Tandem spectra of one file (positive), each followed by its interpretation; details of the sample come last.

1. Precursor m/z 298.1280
weak, <5%: 108.045 115.039 121.084 131.050 [C9H7O+] 162.091 [C10H12NO+] | medium, 5-20%: 85.029 [C4H5O2+] 87.032 91.055 [C7H7+] 130.065 [C9H8N+] 144.081 [C10H10N+] 156.081 [C11H10N+] 166.086 [C9H12NO2+] 178.086 [C10H12NO2+] 198.091 [C13H12NO+] 216.102 [C13H14NO2+ loss of CH6O4] 235.115 244.096 [C14H14NO3+ loss of 3 H2O] 252.122 263.110 281.121 | strong, 20-50%: 120.081 [C8H10N+] 131.058 132.081 [C9H10N+] | very strong, >50%: 234.112 [C13H16NO3+ loss of CH2O2 + H2O] 262.107 280.117
Annotation: Likely formula C14H19NO6 ([M+H]+, ion C14H20NO6+). RT = 33 s.
Candidates for C14H19NO6 [M+H]+, with the chance of each: 0.24 O=C(O)C(Cc1ccccc1)NCC1(O)OCC(O)C1O; 0.19 O=C(O)C(Cc1ccccc1)NCC(=O)C(O)C(O)CO; 0.57 something else

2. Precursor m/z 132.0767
weak, <5%: 87.056 90.948 91.059 114.066 | medium, 5-20%: 72.938 87.100 88.040 [C3H6NO2+ loss of CH4N2] 104.058 113.964 | strong, 20-50%: 74.024 [C2H4NO2+ loss of C2H6N2] 103.055 | very strong, >50%: 86.097 90.055 [C3H8NO2+ loss of CH2N2] 132.077 [C4H10N3O2+ precursor]
Annotation: Ion formula C4H10N3O2+; adduct and structure open. RT = 30 s

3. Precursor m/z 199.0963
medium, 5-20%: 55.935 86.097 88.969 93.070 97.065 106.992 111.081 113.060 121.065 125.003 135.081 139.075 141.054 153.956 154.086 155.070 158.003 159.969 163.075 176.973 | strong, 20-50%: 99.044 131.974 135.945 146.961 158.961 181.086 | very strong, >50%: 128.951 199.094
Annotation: Losses from the precursor: H2O to 181.086, 2 H2O to 163.075, C2H4O2 to 139.075, CH2O2 + H2O to 135.081. Low-mass fragments fit 155.070 C8H11O3+, 141.054 C7H9O3+, 135.081 C9H11O+, 121.065 C8H9O+, 113.060 C6H9O2+, 111.081 C7H11O+, 99.044 C5H7O2+, 97.065 C6H9O+, 93.070 C7H9+. Formula: undetermined. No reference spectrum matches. RT = 41 s

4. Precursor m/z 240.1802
weak, <5%: 120.081 177.112 188.924 222.112 | medium, 5-20%: 107.070 [C4H11O3+] 128.032 142.948 151.096 [C6H15O4+ loss of C4H11NO] 170.914 193.930 196.126 211.941 | strong, 20-50%: 133.086 | very strong, >50%: 89.060 [C4H9O2+] 195.122 [C8H19O5+ loss of C2H7N]
Annotation: Tentatively 3,6,9,12-Tetraoxatetradecan-1-ol, CCOCCOCCOCCOCCO (C10H22O5, [M+NH4]+). RT = 34 s.
Candidates for C10H22O5 [M+NH4]+, with the chance of each: 0.60 3,6,9,12-Tetraoxatetradecan-1-ol, CCOCCOCCOCCOCCO; 0.40 something else

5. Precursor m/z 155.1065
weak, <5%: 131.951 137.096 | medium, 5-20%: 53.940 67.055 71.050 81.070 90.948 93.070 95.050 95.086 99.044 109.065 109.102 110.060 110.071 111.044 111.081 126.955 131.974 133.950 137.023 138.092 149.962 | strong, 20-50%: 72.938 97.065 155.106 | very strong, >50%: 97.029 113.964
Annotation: Ion formula C9H15O2+; adduct and structure open. A better scan would help confirm this. Some main peaks are unassigned, so the spectrum may be mixed. RT = 37 s

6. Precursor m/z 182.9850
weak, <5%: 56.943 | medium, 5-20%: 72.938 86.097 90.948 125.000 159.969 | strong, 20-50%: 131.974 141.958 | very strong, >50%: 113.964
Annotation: Likely inorganic or metal-containing ion. RT = 34 s

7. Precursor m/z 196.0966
weak, <5%: 85.029 120.081 149.961 180.073 196.096 [C10H14NO3+ precursor] | medium, 5-20%: 91.055 [C7H7+ benzyl/tropylium] 119.049 [C8H7O+ loss of C2H7NO2] 137.079 138.063 147.044 [C9H7O2+ loss of CH7NO] 154.941 172.952 | strong, 20-50%: 137.060 [C8H9O2+ loss of C2H5NO] 179.070 [C10H11O3+ loss of NH3] | very strong, >50%: 136.076 [C8H10NO+ tyrosine immonium]
Annotation: Likely Tyrosine methyl ester, COC(=O)C(N)Cc1ccc(O)cc1 (C10H13NO3, [M+H]+). RT = 39 s.
Candidates for C10H13NO3 [M+H]+, with the chance of each: 0.77 Tyrosine methyl ester, COC(=O)C(N)Cc1ccc(O)cc1; 0.23 something else

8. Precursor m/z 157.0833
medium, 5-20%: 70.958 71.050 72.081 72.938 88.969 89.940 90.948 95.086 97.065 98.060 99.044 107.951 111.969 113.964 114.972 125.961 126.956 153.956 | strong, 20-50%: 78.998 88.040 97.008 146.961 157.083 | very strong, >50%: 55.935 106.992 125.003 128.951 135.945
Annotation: Best ion formula, uncertain: C6H14NaO3+. This ion alone may not settle the call. Some main peaks are unassigned, so the spectrum may be mixed. RT = 35 s

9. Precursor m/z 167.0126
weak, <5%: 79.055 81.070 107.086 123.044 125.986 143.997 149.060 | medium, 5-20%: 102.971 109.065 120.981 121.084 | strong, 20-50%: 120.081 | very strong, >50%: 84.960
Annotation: Reads as calcium adduct ion (CaC5H7N2O2+). RT = 42 s

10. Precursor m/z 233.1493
weak, <5%: 75.064 99.044 [C5H7O2+] 181.086 215.139 [C10H19N2O3+ loss of H2O] | medium, 5-20%: 56.050 [C3H6N+] 86.097 [C5H12N+] 187.144 [C9H19N2O2+ loss of CH2O2] 193.930 211.940 233.149 [C10H21N2O4+ precursor] | strong, 20-50%: 132.102 [C6H14NO2+] | very strong, >50%: 74.061 [C3H8NO+]
Annotation: Likely formula C10H20N2O4 ([M+H]+, ion C10H21N2O4+). RT = 38 s.
Candidates for C10H20N2O4 [M+H]+, with the chance of each: 0.30 Threonylleucine, CC(C)CC(NC(=O)C(N)C(C)O)C(=O)O; 0.10 Thr-Ile, CCC(C)C(NC(=O)C(N)C(C)O)C(=O)O; 0.60 something else

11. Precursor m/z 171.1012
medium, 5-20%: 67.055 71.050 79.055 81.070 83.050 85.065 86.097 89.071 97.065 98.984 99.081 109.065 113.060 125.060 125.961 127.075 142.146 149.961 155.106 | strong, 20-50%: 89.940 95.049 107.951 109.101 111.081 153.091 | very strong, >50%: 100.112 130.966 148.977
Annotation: Losses from the precursor: H2O to 153.091, C2H6O to 125.060, C2H4O2 to 111.081. Low-mass fragments fit 127.075 C7H11O2+, 125.060 C7H9O2+, 113.060 C6H9O2+, 111.081 C7H11O+, 109.101 C8H13+, 109.065 C7H9O+, 99.081 C6H11O+, 97.065 C6H9O+, 95.049 C6H7O+, 85.065 C5H9O+, 83.050 C5H7O+, 81.070 C6H9+, 79.055 C6H7+, 67.055 C5H7+. Formula: undetermined. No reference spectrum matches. RT = 34 s

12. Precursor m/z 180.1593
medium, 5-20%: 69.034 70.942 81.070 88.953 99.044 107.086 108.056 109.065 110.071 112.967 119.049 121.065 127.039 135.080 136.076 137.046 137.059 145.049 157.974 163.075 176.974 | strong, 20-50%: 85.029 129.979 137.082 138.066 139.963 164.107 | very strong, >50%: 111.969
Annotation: Likely inorganic or metal-containing ion. A better scan would help confirm this. RT = 40 s

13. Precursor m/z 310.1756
weak, <5%: 71.069 182.081 | medium, 5-20%: 120.081 [C8H10N+] 136.076 [C8H10NO+] 165.055 [C9H9O3+] 167.118 [C9H15N2O+] 177.102 [C10H13N2O+] 195.113 [C10H15N2O2+] 214.127 | strong, 20-50%: 98.060 [C5H8NO+] 116.071 [C5H10NO2+] 126.055 [C6H8NO2+] 310.176 [C15H24N3O4+ precursor] | very strong, >50%: 70.066 [C4H8N+] 213.123 [C10H17N2O3+ loss of C5H7NO]
Annotation: Likely Pro-Pro-Pro, O=C(O)C1CCCN1C(=O)C1CCCN1C(=O)C1CCCN1 or a close isomer (C15H23N3O4, [M+H]+). RT = 36 s.
Candidates for C15H23N3O4 [M+H]+, with the chance of each: 0.77 Pro-Pro-Pro, O=C(O)C1CCCN1C(=O)C1CCCN1C(=O)C1CCCN1; 0.23 something else

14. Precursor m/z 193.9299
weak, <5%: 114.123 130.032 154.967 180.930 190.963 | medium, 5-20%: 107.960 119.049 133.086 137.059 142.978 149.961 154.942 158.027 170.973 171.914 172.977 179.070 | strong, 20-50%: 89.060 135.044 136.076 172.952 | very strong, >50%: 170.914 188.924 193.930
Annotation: Likely inorganic or metal-containing ion. RT = 38 s

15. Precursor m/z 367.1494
medium, 5-20%: 70.066 [C4H8N+] 84.045 [C4H6NO+] 86.097 [C5H12N+] 121.084 130.065 [C9H8N+] 160.076 [C10H10NO+] 165.054 [C9H9O3+] 170.060 [C11H8NO+] 182.060 [C12H8NO+] 184.075 [C12H10NO+] 222.043 231.084 239.102 [C11H15N2O4+] 254.081 [C15H12NO3+] 258.112 [C15H16NO3+] 314.102 332.113 [C17H18NO6+ loss of H2O + NH3] 367.150 [C17H23N2O7+ precursor] | strong, 20-50%: 144.081 [C10H10N+] 156.081 [C11H10N+] 188.070 [C11H10NO2+] 202.086 [C12H12NO2+] 229.097 [C13H13N2O2+] 247.107 | very strong, >50%: 120.081 [C8H10N+] 136.076 [C8H10NO+] 166.086 [C9H12NO2+] 230.081 [C13H12NO3+]
Annotation: Likely formula C17H22N2O7 ([M+H]+, ion C17H23N2O7+). RT = 31 s.
Candidates for C17H22N2O7 [M+H]+, with the chance of each: 0.28 Tryptophan 2-C-mannoside, NC(Cc1c(C2OC(CO)C(O)C(O)C2O)[nH]c2ccccc12)C(=O)O; 0.07 1-beta-D-Glucopyranosyl-L-tryptophan, NC(Cc1cn(C2OC(CO)C(O)C(O)C2O)c2ccccc12)C(=O)O; 0.65 something else

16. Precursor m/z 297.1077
weak, <5%: 107.049 [C7H7O+] 119.049 144.081 [C10H10N+] 178.086 [C10H12NO2+] 235.115 | medium, 5-20%: 85.040 [C3H5N2O+] 88.040 [C3H6NO2+] 91.055 [C7H7+] 123.044 [C7H7O2+] 131.058 132.081 [C9H10N+] 152.057 [C4H10NO5+] 198.091 216.065 [C12H10NO3+ loss of CH7NO3] 216.102 237.087 [C11H13N2O4+ loss of C2H4O2] 251.102 [C12H15N2O4+ loss of CH2O2] 252.123 262.071 [C13H12NO5+ loss of H2O + NH3] 281.121 | strong, 20-50%: 120.081 [C8H10N+] 136.076 [C8H10NO+] 165.055 [C9H9O3+] 182.081 [C9H12NO3+] 234.112 262.107 280.118 | very strong, >50%: 166.072 [C5H12NO5+]
Annotation: [M+H]+ of C13H16N2O6; a weak lead is Aspartyltyrosine, NC(CC(=O)O)C(=O)NC(Cc1ccc(O)cc1)C(=O)O or something close to it. RT = 30 s.
Candidates for C13H16N2O6 [M+H]+, with the chance of each: 0.60 Aspartyltyrosine, NC(CC(=O)O)C(=O)NC(Cc1ccc(O)cc1)C(=O)O; 0.08 NC(CC(=O)NC(Cc1ccc(O)cc1)C(=O)O)C(=O)O; 0.32 something else

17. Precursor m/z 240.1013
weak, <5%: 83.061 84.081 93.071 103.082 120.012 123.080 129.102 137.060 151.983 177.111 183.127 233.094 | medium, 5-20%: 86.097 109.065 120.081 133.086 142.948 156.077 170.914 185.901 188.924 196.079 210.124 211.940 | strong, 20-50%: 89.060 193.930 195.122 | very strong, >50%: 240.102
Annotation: Low-mass fragments fit 137.060 C8H9O2+, 133.086 C6H13O3+, 129.102 C6H13N2O+, 123.080 C8H11O+, 120.081 C8H10N+, 109.065 C7H9O+, 93.071 C7H9+, 89.060 C4H9O2+, 86.097 C5H12N+, 84.081 C5H10N+, 83.061 C4H7N2+. Formula: undetermined. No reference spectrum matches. RT = 32 s

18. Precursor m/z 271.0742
weak, <5%: 116.071 [C5H10NO2+] 120.081 | medium, 5-20%: 72.081 [C4H10N+] 84.045 [C4H6NO+] 84.081 [C5H10N+] 86.097 [C5H12N+] 129.102 141.020 166.032 [C8H8NOS+] 183.030 209.046 225.069 254.048 271.074 [C11H15N2O4S+ precursor] | strong, 20-50%: 70.066 [C4H8N+] 208.042 [C10H10NO2S+ loss of CH5NO2] | very strong, >50%: 140.016 [C6H6NOS+] 182.027 [C8H8NO2S+ loss of C3H7NO2]
Annotation: Tentatively 3-(Cystein-S-yl)paracetamol, CC(=O)Nc1ccc(O)c(SCC(N)C(=O)O)c1 (C11H14N2O4S, [M+H]+). RT = 32 s.
Candidates for C11H14N2O4S [M+H]+, with the chance of each: 0.66 3-(Cystein-S-yl)paracetamol, CC(=O)Nc1ccc(O)c(SCC(N)C(=O)O)c1; 0.03 CC(=O)Nc1ccc(O)cc1SCC(N)C(=O)O; 0.31 something else

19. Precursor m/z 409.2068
medium, 5-20%: 50.924 56.891 59.014 60.991 120.081 [C8H10N+] 124.016 136.076 [C8H10NO+] 196.927 209.092 [C10H13N2O3+] 235.143 259.220 273.903 409.210 [C19H29N4O6+ precursor] | strong, 20-50%: 84.081 [C5H10N+] 226.118 | very strong, >50%: 129.102 [C6H13N2O+]
Annotation: [M+H]+ of C19H28N4O6; a weak lead is Asp-Lys-Phe, NCCCCC(NC(=O)C(N)CC(=O)O)C(=O)NC(Cc1ccccc1)C(=O)O or something close to it. RT = 35 s.
Candidates for C19H28N4O6 [M+H]+, with the chance of each: 0.69 Asp-Lys-Phe, NCCCCC(NC(=O)C(N)CC(=O)O)C(=O)NC(Cc1ccccc1)C(=O)O; 0.31 something else

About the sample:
Source: Homo sapiens
MS platform: Q Exactive
Study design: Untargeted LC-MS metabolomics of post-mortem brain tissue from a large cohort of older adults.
Material: brain tissue
Data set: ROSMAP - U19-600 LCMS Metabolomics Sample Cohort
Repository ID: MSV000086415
